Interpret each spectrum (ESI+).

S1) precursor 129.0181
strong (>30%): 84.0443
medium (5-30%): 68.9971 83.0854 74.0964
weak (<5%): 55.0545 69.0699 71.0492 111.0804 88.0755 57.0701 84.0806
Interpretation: Ion formula probably C5H5O4+. Some main peaks are unassigned, so the spectrum may be mixed. Elutes at 1.8 min.

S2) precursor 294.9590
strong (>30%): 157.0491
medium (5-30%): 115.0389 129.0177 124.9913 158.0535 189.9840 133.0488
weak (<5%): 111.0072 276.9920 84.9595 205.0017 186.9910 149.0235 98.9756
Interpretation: Candidate ion formulas, none certain: C10H9Cl2O4S+ 0.15. Elutes at 1.8 min.

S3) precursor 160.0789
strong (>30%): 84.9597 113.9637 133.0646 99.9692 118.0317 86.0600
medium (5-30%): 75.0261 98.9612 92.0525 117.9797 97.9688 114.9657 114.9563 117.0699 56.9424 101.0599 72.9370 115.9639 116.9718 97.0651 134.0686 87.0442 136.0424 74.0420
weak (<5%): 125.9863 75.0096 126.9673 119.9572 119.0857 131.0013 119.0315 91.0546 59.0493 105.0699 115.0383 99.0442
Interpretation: Ion formula probably C7H14NOS+. A better scan would help confirm this. Some main peaks are unassigned, so the spectrum may be mixed. Elutes at 1.9 min.

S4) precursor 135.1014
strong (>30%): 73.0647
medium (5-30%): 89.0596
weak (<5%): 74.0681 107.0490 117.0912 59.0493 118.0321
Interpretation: Likely 2-(2-Ethoxyethoxy)ethanol, CCOCCOCCO (C6H14O3, [M+H]+). Class: Organooxygen compounds. Estimated probability 0.80. Elutes at 1.8 min.
Possible structures for C6H14O3 [M+H]+ (probability): 2-(2-Ethoxyethoxy)ethanol, CCOCCOCCO, p=80% | something else, p=20%
Assigned peaks: m/z 73.0647 C4H9O+ (*CCOCC) | m/z 89.0596 C4H9O2+ (C2H6O lost)

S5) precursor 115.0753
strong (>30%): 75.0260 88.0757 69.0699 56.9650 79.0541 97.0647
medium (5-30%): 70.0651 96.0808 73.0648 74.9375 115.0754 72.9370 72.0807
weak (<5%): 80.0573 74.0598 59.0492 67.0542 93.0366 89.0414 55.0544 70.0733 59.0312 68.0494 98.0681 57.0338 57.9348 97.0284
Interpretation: Precursor loses H2O to 97.0647, 2 H2O to 79.0541, C2H2O to 73.0648, CH2O2 to 69.0699. Fragments with one fitting formula: 97.0647 C6H9O+, 73.0648 C4H9O+, 70.0651 C4H8N+, 69.0699 C5H9+. Possible markers: 70.0651 (proline immonium). Elutes at 1.9 min.

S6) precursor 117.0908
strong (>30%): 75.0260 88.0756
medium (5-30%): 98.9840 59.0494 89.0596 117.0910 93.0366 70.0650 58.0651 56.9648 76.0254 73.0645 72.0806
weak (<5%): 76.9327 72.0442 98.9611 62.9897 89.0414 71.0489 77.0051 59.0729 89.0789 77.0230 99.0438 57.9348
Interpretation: Ion formula probably C6H13O2+. Some main peaks are unassigned, so the spectrum may be mixed. Elutes at 1.8 min.

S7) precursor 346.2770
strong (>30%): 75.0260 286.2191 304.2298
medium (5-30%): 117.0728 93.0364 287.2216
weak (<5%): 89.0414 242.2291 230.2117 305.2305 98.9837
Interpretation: Precursor loses C3H6 to 304.2298. Candidate ion formulas, none certain: C19H40NO2S+ 0.75. If right, neutral C19H39NO2S, [M+H]+. Assuming C19H40NO2S+: fragment formulas: 304.2298 C16H34NO2S+, 286.2191 C16H32NOS+, 117.0728 C6H13S+, 93.0364 C3H9OS+, 75.0260 C3H7S+. Elutes at 1.8 min.

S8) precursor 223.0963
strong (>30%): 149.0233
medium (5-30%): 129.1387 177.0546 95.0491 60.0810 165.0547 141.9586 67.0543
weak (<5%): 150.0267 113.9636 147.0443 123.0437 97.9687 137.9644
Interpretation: Likely Diethyl phthalate, CCOC(=O)c1ccccc1C(=O)OCC (C12H14O4, [M+H]+). Class: Benzene and substituted derivatives. Estimated probability 0.77. Elutes at 1.9 min.
Possible structures for C12H14O4 [M+H]+ (probability): Diethyl phthalate, CCOC(=O)c1ccccc1C(=O)OCC, p=77% | something else, p=23%
Assigned peaks: m/z 67.0543 C5H7+ | m/z 95.0491 C6H7O+ | m/z 149.0233 C8H5O3+ (C4H10O lost) | m/z 165.0547 C9H9O3+ (C3H6O lost) | m/z 177.0546 C10H9O3+ (C2H6O lost)

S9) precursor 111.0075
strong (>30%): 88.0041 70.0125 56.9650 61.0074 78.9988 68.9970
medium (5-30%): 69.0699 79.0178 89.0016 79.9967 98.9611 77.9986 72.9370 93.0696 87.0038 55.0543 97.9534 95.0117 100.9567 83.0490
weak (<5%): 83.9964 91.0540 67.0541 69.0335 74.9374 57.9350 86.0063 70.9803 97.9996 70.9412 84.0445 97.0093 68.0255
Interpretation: Composition C5H3O3+; not identified further. Possibly formed in the source. Some main peaks are unassigned, so the spectrum may be mixed. Elutes at 1.8 min.

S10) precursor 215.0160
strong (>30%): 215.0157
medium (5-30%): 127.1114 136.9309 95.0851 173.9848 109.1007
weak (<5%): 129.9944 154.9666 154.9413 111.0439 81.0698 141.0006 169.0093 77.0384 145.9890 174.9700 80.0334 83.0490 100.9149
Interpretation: Composition C6H8NaO7+; not identified further. Another ion of the same compound would help confirm this. Elutes at 1.8 min.

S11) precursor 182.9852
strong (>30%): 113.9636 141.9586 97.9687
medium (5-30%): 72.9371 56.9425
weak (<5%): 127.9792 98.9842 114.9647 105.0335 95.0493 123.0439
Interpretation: Likely inorganic or metal-containing ion. Estimated probability 0.80. Elutes at 1.9 min.

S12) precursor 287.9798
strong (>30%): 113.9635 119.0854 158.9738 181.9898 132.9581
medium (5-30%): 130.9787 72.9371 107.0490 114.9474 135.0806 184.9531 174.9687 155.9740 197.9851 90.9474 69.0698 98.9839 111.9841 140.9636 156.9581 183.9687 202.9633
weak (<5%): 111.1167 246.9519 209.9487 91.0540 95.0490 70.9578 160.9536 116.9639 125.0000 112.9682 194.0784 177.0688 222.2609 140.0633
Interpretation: Likely inorganic or metal-containing ion. Estimated probability 0.80. Elutes at 1.8 min.

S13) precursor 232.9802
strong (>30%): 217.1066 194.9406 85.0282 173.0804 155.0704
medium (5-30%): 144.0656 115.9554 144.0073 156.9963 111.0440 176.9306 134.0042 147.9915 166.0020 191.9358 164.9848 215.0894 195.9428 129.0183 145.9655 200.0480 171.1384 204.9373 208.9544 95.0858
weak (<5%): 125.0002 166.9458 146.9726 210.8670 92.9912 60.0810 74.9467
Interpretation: No annotation. Elutes at 1.8 min.

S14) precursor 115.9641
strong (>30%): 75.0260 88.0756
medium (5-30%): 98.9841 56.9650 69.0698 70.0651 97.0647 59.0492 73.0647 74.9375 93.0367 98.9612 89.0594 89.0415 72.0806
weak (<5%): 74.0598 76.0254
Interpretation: Unknown. Elutes at 1.9 min.

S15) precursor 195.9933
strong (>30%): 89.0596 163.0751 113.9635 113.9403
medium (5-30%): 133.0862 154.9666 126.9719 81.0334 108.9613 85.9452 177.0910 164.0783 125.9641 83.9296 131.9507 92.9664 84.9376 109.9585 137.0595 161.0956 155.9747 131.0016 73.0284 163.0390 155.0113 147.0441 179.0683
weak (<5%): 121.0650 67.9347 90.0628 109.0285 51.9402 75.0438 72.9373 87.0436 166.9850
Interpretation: Likely metal adduct ion. Estimated probability 0.69. Elutes at 1.8 min.

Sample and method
Listed for the study as a whole: Aspergillaceae sp., Meruliaceae sp.
Instrument: Q Exactive Plus
Material: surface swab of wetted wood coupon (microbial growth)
Method: reverse phase LC-MS/MS, Q Exactive Plus
Extract: ethanol swab extract
Project: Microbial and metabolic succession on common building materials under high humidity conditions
